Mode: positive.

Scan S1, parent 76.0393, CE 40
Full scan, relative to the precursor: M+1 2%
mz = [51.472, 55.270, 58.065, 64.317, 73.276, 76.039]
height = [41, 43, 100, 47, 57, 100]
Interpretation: Tentative composition C2H6NO2+. A better scan would help confirm this. Much of the strong signal is not assigned to this ion. Retention time: 2.3 min.

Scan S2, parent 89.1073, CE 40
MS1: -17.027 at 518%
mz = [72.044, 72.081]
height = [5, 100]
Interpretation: Likely formula C4H12N2 ([M+H]+, ion C4H13N2+). Class: Organonitrogen compounds. Estimated probability 0.75. Retention time: 2.3 min.
Assigned peaks: 72.081 C4H10N+ (NH3 lost)
Candidates for C4H12N2 [M+H]+, with the chance of each: Putrescine, NCCCCN: 0.08 | 1,1-Dimethylethylenediamine, CN(C)CCN: 0.06 | N'-methylpropane-1,3-diamine, CNCCCN: 0.04 | N-Ethylethylenediamine, CCNCCN: 0.04 | none of these: 0.78

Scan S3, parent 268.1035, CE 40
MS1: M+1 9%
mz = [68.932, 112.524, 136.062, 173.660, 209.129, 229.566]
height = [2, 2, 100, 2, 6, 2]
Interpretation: Composition C10H14N5O4+; not identified further. Estimated probability 0.92. Retention time: 2.3 min.
Assigned peaks: 136.062 C5H6N5+
Candidates for C10H13N5O4 [M+H]+, with the chance of each: Adenosine, Nc1ncnc2c1ncn2C1OC(CO)C(O)C1O: 0.30 | 2-(hydroxymethyl)-5-(2-imino-1H-purin-9-yl)oxolane-3,4-diol, N=c1nc2c(c[nH]1)ncn2C1OC(CO)C(O)C1O: 0.05 | none of these: 0.65

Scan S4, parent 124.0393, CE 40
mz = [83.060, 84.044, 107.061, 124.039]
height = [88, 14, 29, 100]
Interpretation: Tentative composition C6H6NO2+. The spectrum may be mixed. Retention time: 2.5 min.

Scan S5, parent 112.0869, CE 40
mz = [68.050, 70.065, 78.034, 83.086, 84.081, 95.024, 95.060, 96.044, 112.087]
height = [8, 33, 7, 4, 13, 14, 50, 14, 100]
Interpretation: Likely formula C5H9N3 ([M+H]+, ion C5H10N3+). Estimated probability 0.87. The spectrum may be mixed. Retention time: 2.5 min.
Assigned peaks: 68.050 C4H6N+ (CH4N2 lost) | 70.065 C4H8N+ (CH2N2 lost) | 95.060 C5H7N2+ (NH3 lost) | 112.087 C5H10N3+ (precursor)
Candidates for C5H9N3 [M+H]+, with the chance of each: Histamine, NCCc1c[nH]cn1: 0.24 | 2,5-dihydropyrrole-1-carboximidamide, N=C(N)N1CC=CC1: 0.13 | none of these: 0.63

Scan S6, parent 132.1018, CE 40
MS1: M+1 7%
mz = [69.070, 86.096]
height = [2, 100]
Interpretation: [M+H]+ of C6H13NO2; a weak lead is Isoleucine, CCC(C)C(N)C(=O)O or something close to it. Class: Carboxylic acids and derivatives. Estimated probability 0.53. Retention time: 2.6 min.
Assigned peaks: 86.096 C5H12N+ (CH2O2 lost)
Candidates for C6H13NO2 [M+H]+, with the chance of each: Isoleucine, CCC(C)C(N)C(=O)O: 0.26 | Leucine, CC(C)CC(N)C(=O)O: 0.09 | Norleucine, CCCCC(N)C(=O)O: 0.03 | none of these: 0.62

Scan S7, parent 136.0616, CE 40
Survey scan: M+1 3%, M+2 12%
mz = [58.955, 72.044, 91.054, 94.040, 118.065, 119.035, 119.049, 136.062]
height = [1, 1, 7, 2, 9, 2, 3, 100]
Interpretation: Composition C5H6N5+; not identified further. Retention time: 2.6 min.

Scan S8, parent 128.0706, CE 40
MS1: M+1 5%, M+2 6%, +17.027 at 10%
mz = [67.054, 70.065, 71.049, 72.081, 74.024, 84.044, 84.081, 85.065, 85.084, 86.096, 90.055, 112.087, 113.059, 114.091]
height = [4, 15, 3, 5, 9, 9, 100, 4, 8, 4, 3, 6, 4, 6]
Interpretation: Tentative composition C6H10NO2+. Estimated probability 0.78. Retention time: 2.7 min.
Assigned peaks: 67.054 C5H7+ (CH3NO2 lost) | 70.065 C4H8N+ (C2H2O2 lost) | 72.081 C4H10N+ (C2O2 lost) | 74.024 C2H4NO2+ (C4H6 lost) | 84.044 C4H6NO+ (C2H4O lost) | 84.081 C5H10N+ (CO2 lost)

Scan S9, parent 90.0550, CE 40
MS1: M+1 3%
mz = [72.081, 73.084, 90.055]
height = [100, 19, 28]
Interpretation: Composition C3H8NO2+; not identified further. Much of the strong signal is not assigned to this ion. Retention time: 3.0 min.

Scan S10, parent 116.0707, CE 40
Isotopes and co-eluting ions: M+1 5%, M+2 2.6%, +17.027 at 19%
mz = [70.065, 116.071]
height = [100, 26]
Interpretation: [M+H]+ of C5H9NO2; probably Proline, O=C(O)C1CCCN1 or a near isomer. Class: Carboxylic acids and derivatives. Estimated probability 0.85. Retention time: 3.0 min.
Assigned peaks: 70.065 C4H8N+ (CH2O2 lost) | 116.071 C5H10NO2+ (precursor)
Candidates for C5H9NO2 [M+H]+, with the chance of each: Proline, O=C(O)C1CCCN1: 0.49 | none of these: 0.51

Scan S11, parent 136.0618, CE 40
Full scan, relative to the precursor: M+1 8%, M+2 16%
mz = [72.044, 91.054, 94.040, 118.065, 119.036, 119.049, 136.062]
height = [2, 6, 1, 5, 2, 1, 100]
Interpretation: Composition C5H6N5+; not identified further. Retention time: 3.0 min.

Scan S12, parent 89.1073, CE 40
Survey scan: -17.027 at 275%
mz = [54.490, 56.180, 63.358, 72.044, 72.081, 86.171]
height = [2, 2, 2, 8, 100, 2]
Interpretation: [M+H]+ of C4H12N2; a weak lead is Putrescine, NCCCCN or something close to it. Estimated probability 0.62. Retention time: 3.1 min.
Assigned peaks: 72.081 C4H10N+ (NH3 lost)
Candidates for C4H12N2 [M+H]+, with the chance of each: Putrescine, NCCCCN: 0.46 | none of these: 0.54

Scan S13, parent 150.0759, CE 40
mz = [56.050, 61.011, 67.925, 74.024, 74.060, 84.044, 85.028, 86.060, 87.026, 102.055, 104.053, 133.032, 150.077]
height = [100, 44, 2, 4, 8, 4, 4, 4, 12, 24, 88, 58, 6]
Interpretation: Likely formula C5H11NO4 ([M+H]+, ion C5H12NO4+). Much of the strong signal is not assigned to this ion. The spectrum may be mixed. Retention time: 3.1 min.

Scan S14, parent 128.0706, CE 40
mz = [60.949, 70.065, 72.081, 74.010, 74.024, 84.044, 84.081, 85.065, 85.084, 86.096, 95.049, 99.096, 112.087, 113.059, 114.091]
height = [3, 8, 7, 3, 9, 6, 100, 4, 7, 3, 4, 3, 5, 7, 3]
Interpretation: Tentative composition C6H10NO2+. Estimated probability 0.78. Retention time: 3.2 min.
Assigned peaks: 70.065 C4H8N+ (C2H2O2 lost) | 72.081 C4H10N+ (C2O2 lost) | 74.024 C2H4NO2+ (C4H6 lost) | 84.044 C4H6NO+ (C2H4O lost) | 84.081 C5H10N+ (CO2 lost)

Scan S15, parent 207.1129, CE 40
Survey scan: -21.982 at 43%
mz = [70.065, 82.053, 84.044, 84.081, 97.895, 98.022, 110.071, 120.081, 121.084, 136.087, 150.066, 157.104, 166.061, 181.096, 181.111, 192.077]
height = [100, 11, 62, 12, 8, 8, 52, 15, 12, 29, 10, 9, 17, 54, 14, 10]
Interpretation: Tentative composition C11H15N2O2+. Estimated probability 0.79. Retention time: 3.2 min.
Assigned peaks: 70.065 C4H8N+ | 84.044 C4H6NO+ | 84.081 C5H10N+ | 120.081 C8H10N+ (C3H5NO2 lost) | 181.111 C10H15NO2+•

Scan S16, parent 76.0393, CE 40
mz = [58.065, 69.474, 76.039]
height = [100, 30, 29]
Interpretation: Tentative composition C2H6NO2+. A better scan would help confirm this. Much of the strong signal is not assigned to this ion. Retention time: 3.3 min.

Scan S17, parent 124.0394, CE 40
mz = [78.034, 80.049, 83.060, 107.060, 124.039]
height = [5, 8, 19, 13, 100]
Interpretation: Tentative composition C6H6NO2+. The spectrum may be mixed. Retention time: 3.3 min.

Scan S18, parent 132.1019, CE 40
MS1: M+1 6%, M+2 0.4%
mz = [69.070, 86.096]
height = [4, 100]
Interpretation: Likely formula C6H13NO2 ([M+H]+, ion C6H14NO2+). Estimated probability 0.78. Retention time: 3.4 min.
Assigned peaks: 86.096 C5H12N+ (CH2O2 lost)
Candidates for C6H13NO2 [M+H]+, with the chance of each: Leucine, CC(C)CC(N)C(=O)O: 0.36 | Isoleucine, CCC(C)C(N)C(=O)O: 0.09 | none of these: 0.55

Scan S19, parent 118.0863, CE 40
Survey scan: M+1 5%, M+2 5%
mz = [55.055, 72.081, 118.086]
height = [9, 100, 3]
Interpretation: Composition C5H12NO2+; not identified further. Class: Carboxylic acids and derivatives. Estimated probability 1.00. Retention time: 3.4 min.
Assigned peaks: 55.055 C4H7+ (CH5NO2 lost) | 72.081 C4H10N+ (CH2O2 lost) | 118.086 C5H12NO2+ (precursor)

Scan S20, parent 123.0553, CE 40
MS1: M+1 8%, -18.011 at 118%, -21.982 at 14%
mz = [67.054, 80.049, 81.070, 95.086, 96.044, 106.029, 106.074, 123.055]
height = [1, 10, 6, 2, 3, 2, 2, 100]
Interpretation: Tentatively Nicotinamide, NC(=O)c1cccnc1 (C6H6N2O, [M+H]+). Class: Pyridines and derivatives. Estimated probability 0.54. Retention time: 3.4 min.
Assigned peaks: 67.054 C5H7+ (CN2O lost) | 80.049 C5H6N+ (HNCO lost) | 96.044 C5H6NO+ (HCN lost) | 106.029 C6H4NO+ (NH3 lost) | 123.055 C6H7N2O+ (precursor)
Candidates for C6H6N2O [M+H]+, with the chance of each: Nicotinamide, NC(=O)c1cccnc1: 0.54 | none of these: 0.46

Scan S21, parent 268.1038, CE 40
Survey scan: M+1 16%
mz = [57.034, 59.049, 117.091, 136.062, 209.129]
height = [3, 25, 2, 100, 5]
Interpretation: [M+H]+ of C10H13N5O4; a weak lead is Adenosine, Nc1ncnc2c1ncn2C1OC(CO)C(O)C1O or something close to it. A better scan would help confirm this. Estimated probability 0.52. Retention time: 3.5 min.
Assigned peaks: 59.049 C3H7O+ | 136.062 C5H6N5+
Candidates for C10H13N5O4 [M+H]+, with the chance of each: Adenosine, Nc1ncnc2c1ncn2C1OC(CO)C(O)C1O: 0.34 | none of these: 0.66

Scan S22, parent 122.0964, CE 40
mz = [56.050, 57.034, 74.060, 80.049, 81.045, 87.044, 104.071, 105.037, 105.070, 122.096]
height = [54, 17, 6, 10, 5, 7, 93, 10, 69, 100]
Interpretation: Composition C8H12N+; not identified further. Class: Benzene and substituted derivatives. Estimated probability 0.99. The spectrum may be mixed. Retention time: 3.6 min.
Assigned peaks: 56.050 C3H6N+ (C5H6 lost) | 80.049 C5H6N+ (C3H6 lost) | 105.070 C8H9+ (NH3 lost) | 122.096 C8H12N+ (precursor)
Candidates for C8H11N [M+H]+, with the chance of each: Phenethylamine, NCCc1ccccc1: 0.26 | none of these: 0.74

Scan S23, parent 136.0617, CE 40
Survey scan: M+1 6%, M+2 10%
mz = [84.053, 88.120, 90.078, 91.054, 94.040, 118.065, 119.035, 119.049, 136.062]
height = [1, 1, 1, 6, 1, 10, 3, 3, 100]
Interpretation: Composition C5H6N5+; not identified further. Retention time: 3.6 min.

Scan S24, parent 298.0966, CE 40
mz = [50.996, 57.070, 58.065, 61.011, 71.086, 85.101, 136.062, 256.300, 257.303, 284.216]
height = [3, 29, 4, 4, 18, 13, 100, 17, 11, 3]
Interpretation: [M+H]+ of C11H15N5O3S, probably 5'-methylthioadenosine, CSCC1OC(n2cnc3c(N)ncnc32)C(O)C1O. Estimated probability 0.79. The spectrum may be mixed. Retention time: 3.9 min.
Assigned peaks: 57.070 C4H9+ | 71.086 C5H11+ | 85.101 C6H13+ | 136.062 C5H6N5+ protonated adenine
Candidates for C11H15N5O3S [M+H]+, with the chance of each: 5'-methylthioadenosine, CSCC1OC(n2cnc3c(N)ncnc32)C(O)C1O: 0.79 | none of these: 0.21

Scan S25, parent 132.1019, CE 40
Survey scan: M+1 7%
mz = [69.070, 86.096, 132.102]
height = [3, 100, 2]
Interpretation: [M+H]+ of C6H13NO2; a weak lead is Leucine, CC(C)CC(N)C(=O)O or something close to it. Class: Carboxylic acids and derivatives. Estimated probability 0.52. Retention time: 3.9 min.
Assigned peaks: 86.096 C5H12N+ (CH2O2 lost) | 132.102 C6H14NO2+ (precursor)
Candidates for C6H13NO2 [M+H]+, with the chance of each: Leucine, CC(C)CC(N)C(=O)O: 0.52 | Norleucine, CCCCC(N)C(=O)O: 0.12 | none of these: 0.36

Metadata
Species: Mus musculus
MS platform: Thermo Q Exactive Orbitrap
Preparation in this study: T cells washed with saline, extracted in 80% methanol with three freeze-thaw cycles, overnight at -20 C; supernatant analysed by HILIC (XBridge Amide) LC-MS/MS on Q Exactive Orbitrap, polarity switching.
Material: T cells
Extract: 80% methanol
Run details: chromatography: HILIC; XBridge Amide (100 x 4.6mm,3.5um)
